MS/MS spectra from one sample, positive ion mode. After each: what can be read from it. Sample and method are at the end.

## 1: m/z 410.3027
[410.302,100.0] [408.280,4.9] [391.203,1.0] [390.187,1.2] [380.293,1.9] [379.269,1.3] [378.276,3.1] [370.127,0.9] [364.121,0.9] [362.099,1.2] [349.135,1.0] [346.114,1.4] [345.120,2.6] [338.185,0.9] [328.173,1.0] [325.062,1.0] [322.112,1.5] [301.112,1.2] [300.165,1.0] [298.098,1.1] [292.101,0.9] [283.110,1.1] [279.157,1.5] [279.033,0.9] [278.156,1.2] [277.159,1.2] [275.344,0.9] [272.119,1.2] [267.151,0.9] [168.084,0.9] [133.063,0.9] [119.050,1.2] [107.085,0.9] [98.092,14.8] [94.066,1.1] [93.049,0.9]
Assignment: Neutral losses: CH2O to 380.293, CH4O to 378.276. Small ions: 94.066 C6H8N+. Eluted at 662 s.

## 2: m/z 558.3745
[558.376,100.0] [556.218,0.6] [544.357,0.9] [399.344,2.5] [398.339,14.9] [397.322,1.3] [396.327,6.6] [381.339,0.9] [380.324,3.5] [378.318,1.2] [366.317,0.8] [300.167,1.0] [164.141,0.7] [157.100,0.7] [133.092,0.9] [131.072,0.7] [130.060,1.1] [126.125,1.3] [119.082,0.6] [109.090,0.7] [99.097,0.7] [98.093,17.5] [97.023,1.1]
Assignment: Ion C33H52NO6+, likely [M+H]+ of C33H51NO6; structure open. Eluted at 643 s.
Annotated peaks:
  558.376 = precursor
  544.357 = C32H50NO6+ (CH2 lost)
  398.339 = C27H44NO+
  396.327 = C27H42NO+
  366.317 = C26H40N+

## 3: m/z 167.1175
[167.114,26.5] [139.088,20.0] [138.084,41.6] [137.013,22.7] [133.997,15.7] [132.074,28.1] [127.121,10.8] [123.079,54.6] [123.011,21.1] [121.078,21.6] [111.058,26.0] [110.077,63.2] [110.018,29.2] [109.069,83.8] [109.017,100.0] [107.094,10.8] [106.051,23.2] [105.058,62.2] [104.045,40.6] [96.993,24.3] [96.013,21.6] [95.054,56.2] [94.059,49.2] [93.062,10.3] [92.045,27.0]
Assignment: Ion formula probably C9H15N2O+. A better scan would help confirm this. Some main peaks are unassigned, so the spectrum may be mixed. Eluted at 650 s.

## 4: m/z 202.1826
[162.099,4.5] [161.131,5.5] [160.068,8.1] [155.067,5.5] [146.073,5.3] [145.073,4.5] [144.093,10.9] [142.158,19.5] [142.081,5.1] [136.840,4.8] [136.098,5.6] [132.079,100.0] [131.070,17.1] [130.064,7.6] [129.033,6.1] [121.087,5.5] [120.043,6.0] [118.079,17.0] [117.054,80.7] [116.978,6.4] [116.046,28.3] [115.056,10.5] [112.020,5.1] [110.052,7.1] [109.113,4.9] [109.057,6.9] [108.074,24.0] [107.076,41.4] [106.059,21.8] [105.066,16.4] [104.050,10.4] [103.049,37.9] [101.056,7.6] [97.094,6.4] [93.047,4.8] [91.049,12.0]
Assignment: Unknown. Eluted at 645 s.

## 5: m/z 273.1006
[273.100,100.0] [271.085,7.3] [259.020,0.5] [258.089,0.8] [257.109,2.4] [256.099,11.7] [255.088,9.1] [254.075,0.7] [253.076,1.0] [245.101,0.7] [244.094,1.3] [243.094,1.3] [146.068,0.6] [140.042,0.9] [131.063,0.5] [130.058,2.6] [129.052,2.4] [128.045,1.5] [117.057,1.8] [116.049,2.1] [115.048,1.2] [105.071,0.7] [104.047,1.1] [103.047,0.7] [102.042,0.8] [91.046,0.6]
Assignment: Neutral losses: H2O to 255.088. Formula candidates: C11H18N2O4P+, score 0.51. If right, neutral C11H17N2O4P, [M+H]+. Assuming C11H18N2O4P+: main product ions: 255.088 C11H16N2O3P+, 245.101 C10H18N2O3P+, 128.045 C2H11NO3P+, 116.049 C8H6N+, 105.071 C8H9+. Eluted at 669 s.

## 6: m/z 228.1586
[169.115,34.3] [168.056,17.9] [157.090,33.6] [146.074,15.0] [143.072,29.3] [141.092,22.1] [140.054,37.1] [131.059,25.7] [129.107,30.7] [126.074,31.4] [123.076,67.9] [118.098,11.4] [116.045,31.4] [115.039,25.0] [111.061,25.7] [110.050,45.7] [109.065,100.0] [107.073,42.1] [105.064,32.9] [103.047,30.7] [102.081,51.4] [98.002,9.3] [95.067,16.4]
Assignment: Ion formula probably C12H22NO3+. Some main peaks are unassigned, so the spectrum may be mixed. Eluted at 639 s.

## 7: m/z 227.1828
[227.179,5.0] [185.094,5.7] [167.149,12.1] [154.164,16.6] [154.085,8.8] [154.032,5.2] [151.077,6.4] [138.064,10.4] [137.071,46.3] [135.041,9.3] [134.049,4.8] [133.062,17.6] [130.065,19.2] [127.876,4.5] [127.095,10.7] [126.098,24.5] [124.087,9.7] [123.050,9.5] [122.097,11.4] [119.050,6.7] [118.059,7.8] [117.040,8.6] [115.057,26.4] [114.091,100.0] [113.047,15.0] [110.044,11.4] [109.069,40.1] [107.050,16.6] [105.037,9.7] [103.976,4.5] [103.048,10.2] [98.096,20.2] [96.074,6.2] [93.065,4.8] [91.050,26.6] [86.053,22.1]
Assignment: Unknown. Eluted at 660 s.

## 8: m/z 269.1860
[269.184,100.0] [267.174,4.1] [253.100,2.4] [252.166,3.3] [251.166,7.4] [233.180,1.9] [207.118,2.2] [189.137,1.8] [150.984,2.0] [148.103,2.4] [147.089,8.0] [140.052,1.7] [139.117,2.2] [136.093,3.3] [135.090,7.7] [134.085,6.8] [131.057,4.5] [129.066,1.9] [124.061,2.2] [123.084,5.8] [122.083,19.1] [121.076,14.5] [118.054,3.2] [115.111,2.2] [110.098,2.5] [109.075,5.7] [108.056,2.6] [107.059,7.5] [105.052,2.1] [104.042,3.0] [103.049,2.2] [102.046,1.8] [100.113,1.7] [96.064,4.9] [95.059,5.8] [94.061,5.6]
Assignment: Small ions: 110.098 C7H12N+, 100.113 C6H14N+. Formula candidates: C14H25N2O3+, score 0.26. Eluted at 659 s.

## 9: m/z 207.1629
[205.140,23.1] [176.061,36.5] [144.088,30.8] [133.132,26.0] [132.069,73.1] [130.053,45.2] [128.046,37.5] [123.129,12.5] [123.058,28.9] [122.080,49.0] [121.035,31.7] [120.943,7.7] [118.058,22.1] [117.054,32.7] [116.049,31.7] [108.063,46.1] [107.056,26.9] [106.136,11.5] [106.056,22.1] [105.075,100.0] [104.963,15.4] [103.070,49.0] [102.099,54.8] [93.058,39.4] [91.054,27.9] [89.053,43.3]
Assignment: Unknown. Eluted at 644 s.

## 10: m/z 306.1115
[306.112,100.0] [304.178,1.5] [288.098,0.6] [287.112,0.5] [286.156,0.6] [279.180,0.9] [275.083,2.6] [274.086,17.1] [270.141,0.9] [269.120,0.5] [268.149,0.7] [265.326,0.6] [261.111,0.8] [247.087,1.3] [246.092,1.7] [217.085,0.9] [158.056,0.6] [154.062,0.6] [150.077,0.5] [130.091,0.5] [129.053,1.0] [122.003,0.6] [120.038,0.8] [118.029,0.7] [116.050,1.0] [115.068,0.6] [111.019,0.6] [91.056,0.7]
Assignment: Ion formula probably C19H16NO3+. Eluted at 664 s.
Annotated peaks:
  306.112 = precursor
  274.086 = C18H12NO2+ (CH4O lost)
  246.092 = C17H12NO+ (C2H4O2 lost)
  217.085 = C13H13O3+ (C6H3N lost)
  129.053 = C6H9O3+
  118.029 = C7H4NO+
  116.050 = C8H6N+

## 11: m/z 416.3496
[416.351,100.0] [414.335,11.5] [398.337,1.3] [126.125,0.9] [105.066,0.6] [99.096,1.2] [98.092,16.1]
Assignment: Ion formula C27H46NO2+; adduct and structure open. Eluted at 661 s.

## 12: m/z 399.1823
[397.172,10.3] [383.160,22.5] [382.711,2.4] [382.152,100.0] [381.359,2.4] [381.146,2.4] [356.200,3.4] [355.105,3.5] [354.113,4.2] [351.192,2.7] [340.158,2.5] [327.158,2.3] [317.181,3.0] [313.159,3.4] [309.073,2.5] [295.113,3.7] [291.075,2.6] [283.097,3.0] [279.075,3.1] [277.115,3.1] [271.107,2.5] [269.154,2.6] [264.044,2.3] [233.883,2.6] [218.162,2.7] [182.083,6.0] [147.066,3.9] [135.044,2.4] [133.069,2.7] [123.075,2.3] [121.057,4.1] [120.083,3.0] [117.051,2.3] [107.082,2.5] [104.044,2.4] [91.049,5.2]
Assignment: Neutral losses: NH3 to 382.152. Eluted at 638 s.

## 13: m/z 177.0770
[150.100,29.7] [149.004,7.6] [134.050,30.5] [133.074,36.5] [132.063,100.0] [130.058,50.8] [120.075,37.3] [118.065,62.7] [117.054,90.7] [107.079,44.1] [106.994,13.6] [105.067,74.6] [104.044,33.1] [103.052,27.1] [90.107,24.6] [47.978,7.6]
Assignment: Neutral losses: C2H4O2 to 117.054. Eluted at 637 s.

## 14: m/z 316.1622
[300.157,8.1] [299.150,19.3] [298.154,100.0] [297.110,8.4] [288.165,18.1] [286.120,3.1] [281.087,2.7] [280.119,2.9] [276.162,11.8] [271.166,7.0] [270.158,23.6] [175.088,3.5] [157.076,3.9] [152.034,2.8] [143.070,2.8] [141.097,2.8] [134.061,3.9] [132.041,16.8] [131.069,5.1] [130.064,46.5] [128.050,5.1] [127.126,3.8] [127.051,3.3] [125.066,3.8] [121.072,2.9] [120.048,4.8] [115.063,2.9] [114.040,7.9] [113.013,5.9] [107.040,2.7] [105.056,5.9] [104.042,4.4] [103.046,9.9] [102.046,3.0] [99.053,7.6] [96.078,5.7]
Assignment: Neutral losses: CO to 288.165, CH2O2 to 270.158. Formula candidates: C17H22N3O3+, score 0.37; C15H23N3NaO3+, score 0.09. Eluted at 641 s.

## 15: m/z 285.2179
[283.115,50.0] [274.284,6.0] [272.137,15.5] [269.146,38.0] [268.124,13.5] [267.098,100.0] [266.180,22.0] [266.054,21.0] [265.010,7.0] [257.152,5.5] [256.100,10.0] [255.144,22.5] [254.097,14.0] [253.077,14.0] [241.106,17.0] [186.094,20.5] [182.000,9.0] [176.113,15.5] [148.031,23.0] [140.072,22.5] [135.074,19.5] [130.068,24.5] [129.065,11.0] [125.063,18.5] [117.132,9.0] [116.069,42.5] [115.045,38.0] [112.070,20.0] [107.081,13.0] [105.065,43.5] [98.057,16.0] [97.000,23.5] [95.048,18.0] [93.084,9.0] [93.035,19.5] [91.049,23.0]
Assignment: Small ions: 140.072 C7H10NO2+, 116.069 C5H10NO2+. Eluted at 636 s.

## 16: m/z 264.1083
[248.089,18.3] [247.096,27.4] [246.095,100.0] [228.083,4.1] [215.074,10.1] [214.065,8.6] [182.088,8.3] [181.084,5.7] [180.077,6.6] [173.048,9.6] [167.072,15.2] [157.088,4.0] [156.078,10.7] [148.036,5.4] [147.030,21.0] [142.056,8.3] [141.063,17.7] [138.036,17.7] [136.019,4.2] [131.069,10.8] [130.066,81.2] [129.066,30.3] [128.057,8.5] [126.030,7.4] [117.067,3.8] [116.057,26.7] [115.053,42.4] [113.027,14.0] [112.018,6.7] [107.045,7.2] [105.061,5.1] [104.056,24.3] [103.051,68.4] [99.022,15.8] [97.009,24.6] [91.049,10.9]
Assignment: Neutral losses: H2O to 246.095. Eluted at 635 s.

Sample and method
Sample origin: Bacteria (unidentified marine isolate)
Instrument: micrOTOF-Q II
Method: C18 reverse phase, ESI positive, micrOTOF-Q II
Extract: ethyl acetate
Material: bacterial culture extract
Medium: A1 liquid medium
Insecticidal activity class: C
Dataset: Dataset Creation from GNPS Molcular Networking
